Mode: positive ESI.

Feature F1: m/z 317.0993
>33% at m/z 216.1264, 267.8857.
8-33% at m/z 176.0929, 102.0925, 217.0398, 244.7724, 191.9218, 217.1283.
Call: Ion formula probably C13H18KN4O3+. Another ion of the same compound would help confirm this. Retention 0.9 min.
Peak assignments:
102.0925 C5H12NO+
217.0398 C9H10KN2O2+

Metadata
Organism: Homo sapiens
Acquired on: Q Exactive
Study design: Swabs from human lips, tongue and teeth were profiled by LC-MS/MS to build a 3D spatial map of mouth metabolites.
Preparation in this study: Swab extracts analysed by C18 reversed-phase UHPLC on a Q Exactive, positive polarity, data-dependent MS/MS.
Method: C18 RP-UHPLC, Q Exactive, positive mode
Material: mouth swab
Dataset: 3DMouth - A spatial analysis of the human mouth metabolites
Tags: Human, Swab, Mouth, Teeth
